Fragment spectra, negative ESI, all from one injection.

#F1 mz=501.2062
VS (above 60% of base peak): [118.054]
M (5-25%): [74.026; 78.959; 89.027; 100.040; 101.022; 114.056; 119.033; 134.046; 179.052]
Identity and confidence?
By mass alone: 114.056 C5H8NO2-, 74.026 C2H4NO2-. Possible markers: 74.026 (glycinate). RT = 346 s

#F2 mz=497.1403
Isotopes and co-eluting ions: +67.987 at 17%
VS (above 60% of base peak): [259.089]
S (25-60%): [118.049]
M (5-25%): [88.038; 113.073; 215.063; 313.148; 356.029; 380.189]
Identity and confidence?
By mass alone: 118.049 C4H8NO3-, 113.073 C5H9N2O-. RT = 350 s

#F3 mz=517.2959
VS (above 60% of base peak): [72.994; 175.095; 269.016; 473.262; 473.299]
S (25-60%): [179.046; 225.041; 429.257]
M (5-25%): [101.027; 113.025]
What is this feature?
By mass alone: 113.025 C5H5O3-, 72.994 C2HO3-. Possible markers: 113.025 (hexuronic acid or hexose fragment). The spectrum may be mixed. RT = 377 s

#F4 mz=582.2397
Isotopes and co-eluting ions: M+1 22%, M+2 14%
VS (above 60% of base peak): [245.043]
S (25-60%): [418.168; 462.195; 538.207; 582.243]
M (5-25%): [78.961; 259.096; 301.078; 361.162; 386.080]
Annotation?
Unknown. RT = 348 s

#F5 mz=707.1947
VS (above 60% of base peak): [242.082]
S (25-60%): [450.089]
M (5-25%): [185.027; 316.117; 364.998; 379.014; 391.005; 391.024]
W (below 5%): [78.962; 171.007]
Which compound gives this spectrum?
Unassigned. RT = 373 s

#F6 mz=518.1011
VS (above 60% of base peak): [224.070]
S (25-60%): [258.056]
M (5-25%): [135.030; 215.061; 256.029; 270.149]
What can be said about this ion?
No confident match or formula. RT = 351 s

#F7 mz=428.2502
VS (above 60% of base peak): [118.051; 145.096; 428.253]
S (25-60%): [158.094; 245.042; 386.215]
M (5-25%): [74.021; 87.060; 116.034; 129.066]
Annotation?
By mass alone: 118.051 C4H8NO3-, 116.034 C4H6NO3-. The spectrum may be mixed. RT = 346 s

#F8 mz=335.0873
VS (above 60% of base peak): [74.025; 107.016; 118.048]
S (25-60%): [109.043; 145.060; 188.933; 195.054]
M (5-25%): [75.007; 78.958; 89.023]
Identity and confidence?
By mass alone: 145.060 C5H9N2O3-, 89.023 C3H5O3-, 75.007 C2H3O3-, 74.025 C2H4NO2-. Possible markers: 89.023 (lactate), 74.025 (glycinate). RT = 363 s

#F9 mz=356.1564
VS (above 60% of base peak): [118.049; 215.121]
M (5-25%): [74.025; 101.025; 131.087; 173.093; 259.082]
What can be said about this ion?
By mass alone: 118.049 C4H8NO3-, 74.025 C2H4NO2-. Possible markers: 74.025 (glycinate). The spectrum may be mixed. RT = 355 s

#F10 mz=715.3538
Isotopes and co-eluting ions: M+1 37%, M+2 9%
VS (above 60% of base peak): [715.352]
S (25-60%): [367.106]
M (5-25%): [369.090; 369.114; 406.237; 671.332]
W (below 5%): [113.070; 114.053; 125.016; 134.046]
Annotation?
No confident match or formula. RT = 378 s

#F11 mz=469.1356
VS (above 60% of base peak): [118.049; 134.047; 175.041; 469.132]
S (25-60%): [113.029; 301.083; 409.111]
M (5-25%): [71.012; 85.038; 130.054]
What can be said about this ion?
Ion formula probably C21H25O12-. This ion alone may not settle the call. RT = 344 s

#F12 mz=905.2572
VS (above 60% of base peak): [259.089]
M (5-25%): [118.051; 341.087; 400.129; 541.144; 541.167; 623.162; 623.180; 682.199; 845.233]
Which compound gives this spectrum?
Losses from the precursor: C2H4O2 to 845.233. By mass alone: 118.051 C4H8NO3-. RT = 346 s

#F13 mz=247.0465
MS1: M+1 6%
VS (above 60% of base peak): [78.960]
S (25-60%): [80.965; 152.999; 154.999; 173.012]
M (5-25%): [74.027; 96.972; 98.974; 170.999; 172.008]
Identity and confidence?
Ion formula probably C8H12N2O5P-. RT = 348 s.
Fragment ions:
  m/z 173.012 C5H6N2O3P- (C3H6O2 lost)
  m/z 78.960 O3P-

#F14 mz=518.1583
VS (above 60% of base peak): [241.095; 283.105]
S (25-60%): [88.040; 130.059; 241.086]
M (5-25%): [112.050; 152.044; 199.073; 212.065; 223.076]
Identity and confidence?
By mass alone: 112.050 C4H6N3O-, 88.040 C3H6NO2-. RT = 337 s

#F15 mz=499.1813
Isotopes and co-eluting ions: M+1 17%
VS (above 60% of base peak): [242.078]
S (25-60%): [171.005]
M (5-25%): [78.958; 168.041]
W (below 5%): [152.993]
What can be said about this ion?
Tentative formulas, best first: C17H32N4O11P-, score 0.09. RT = 373 s

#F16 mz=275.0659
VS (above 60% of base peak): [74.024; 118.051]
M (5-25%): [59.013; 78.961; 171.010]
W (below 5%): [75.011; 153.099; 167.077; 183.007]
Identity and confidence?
Tentative formulas, best first: C13H11N2O5-, score 0.42. By mass alone: 74.024 C2H4NO2-, 59.013 C2H3O2-. Possible markers: 74.024 (glycinate). RT = 350 s

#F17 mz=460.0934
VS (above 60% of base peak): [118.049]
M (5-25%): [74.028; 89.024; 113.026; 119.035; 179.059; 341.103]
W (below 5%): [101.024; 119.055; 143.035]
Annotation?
By mass alone: 118.049 C4H8NO3-, 89.024 C3H5O3-. The spectrum may be mixed. RT = 353 s

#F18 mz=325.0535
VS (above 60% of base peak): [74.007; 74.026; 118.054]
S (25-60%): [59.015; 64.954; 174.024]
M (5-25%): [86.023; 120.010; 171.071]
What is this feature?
Tentative formulas, best first: C13H14ClN4O2S-, score 0.20; C10H17N2O6S2-, score 0.09. By mass alone: 86.023 C3H4NO2-, 74.026 C2H4NO2-, 59.015 C2H3O2-. Possible markers: 74.026 (glycinate). RT = 349 s

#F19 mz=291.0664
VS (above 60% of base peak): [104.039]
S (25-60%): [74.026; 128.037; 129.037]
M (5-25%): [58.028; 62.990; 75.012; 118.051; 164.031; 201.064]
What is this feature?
Tentative formulas, best first: C10H15N2O6S-, score 0.25. By mass alone: 74.026 C2H4NO2-, 58.028 C2H4NO-. Possible markers: 74.026 (glycinate). RT = 365 s

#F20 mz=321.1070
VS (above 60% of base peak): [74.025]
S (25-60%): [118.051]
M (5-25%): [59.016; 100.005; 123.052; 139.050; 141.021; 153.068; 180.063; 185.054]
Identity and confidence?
By mass alone: 100.005 C3H2NO3-, 74.025 C2H4NO2-. Possible markers: 74.025 (glycinate). RT = 341 s

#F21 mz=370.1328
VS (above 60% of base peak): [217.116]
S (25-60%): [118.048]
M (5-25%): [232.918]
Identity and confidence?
Ion formula probably C13H24NO11-. This ion alone may not settle the call. The spectrum may be mixed. RT = 354 s

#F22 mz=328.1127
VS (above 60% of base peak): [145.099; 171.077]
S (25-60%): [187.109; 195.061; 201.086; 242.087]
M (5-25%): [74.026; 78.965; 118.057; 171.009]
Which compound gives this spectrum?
By mass alone: 74.026 C2H4NO2-. Possible markers: 74.026 (glycinate). The spectrum may be mixed. RT = 371 s

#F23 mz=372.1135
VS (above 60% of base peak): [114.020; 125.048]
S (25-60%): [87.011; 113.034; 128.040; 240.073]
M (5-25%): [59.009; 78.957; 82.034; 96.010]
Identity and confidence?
Losses from the precursor: C5H8O4 to 240.073. By mass alone: 114.020 C4H4NO3-, 96.010 C4H2NO2-. RT = 369 s

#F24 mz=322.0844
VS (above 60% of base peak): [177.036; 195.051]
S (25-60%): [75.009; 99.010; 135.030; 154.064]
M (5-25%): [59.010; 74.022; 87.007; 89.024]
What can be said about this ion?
By mass alone: 99.010 C4H3O3-, 89.024 C3H5O3-, 87.007 C3H3O3-, 75.009 C2H3O3-. Possible markers: 89.024 (lactate). RT = 364 s

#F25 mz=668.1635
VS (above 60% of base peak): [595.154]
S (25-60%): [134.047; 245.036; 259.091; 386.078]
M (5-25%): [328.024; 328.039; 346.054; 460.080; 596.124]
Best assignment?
Tentative formulas, best first: C32H30NO15-, score 0.28. RT = 347 s

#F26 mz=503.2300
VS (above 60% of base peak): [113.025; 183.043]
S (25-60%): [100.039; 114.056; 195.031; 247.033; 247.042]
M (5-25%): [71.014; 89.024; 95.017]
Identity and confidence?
By mass alone: 114.056 C5H8NO2-, 113.025 C5H5O3-, 89.024 C3H5O3-, 71.014 C3H3O2-. Possible markers: 113.025 (hexuronic acid or hexose fragment), 89.024 (lactate). RT = 371 s

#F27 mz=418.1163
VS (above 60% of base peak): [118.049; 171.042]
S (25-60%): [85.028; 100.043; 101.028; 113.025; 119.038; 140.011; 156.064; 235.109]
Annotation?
[M+Cl]- of C14H25NO11; a weak lead is Gal.beta.1-4GlcNAc, CC(=O)NC1C(O)OC(CO)C(OC2OC(CO)C(O)C(O)C2O)C1O or something close to it. This scan alone may not settle the call. RT = 353 s.
Fragment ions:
  m/z 235.109 C11H20ClO3-
  m/z 171.042 C5H12ClO4-
  m/z 140.011 C3H7ClNO3-
  m/z 118.049 C4H8NO3-
  m/z 113.025 C5H5O3-
  m/z 85.028 C4H5O2-
Candidates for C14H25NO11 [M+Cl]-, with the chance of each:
  Gal.beta.1-4GlcNAc, CC(=O)NC1C(O)OC(CO)C(OC2OC(CO)C(O)C(O)C2O)C1O: 0.14
  beta-Galp-(1->6)-GlcNAcp, CC(=O)NC1C(O)OC(COC2OC(CO)C(O)C(O)C2O)C(O)C1O: 0.10
  beta-Galf-(1->4)-GlcpNAc, CC(=O)NC1C(O)OC(CO)C(OC2OC(C(O)CO)C(O)C2O)C1O: 0.04
  Glycan Lacto-N-biose, CC(=O)NC1C(O)OC(CO)C(O)C1OC1OC(CO)C(O)C(O)C1O: 0.03
  none of these: 0.69

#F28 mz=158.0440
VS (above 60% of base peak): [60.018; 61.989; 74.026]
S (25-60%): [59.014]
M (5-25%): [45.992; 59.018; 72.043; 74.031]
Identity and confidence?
Losses from the precursor: C3H2O3 to 72.043. By mass alone: 74.026 C2H4NO2-, 59.014 C2H3O2-. Possible markers: 74.026 (glycinate). RT = 343 s

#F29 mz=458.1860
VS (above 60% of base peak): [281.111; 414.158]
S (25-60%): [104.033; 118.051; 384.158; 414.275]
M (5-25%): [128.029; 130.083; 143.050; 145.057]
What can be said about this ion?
Not annotated. RT = 353 s

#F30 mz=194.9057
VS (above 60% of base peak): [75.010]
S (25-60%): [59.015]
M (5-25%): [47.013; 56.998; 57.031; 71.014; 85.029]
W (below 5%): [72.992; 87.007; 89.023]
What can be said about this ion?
Unassigned. The spectrum may be mixed. RT = 361 s

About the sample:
Sample origin: Homo sapiens
MS platform: ABI Sciex 6600 TripleTOF
Material: Cultured cells
Genotype: circLARP2 knockout
Strain: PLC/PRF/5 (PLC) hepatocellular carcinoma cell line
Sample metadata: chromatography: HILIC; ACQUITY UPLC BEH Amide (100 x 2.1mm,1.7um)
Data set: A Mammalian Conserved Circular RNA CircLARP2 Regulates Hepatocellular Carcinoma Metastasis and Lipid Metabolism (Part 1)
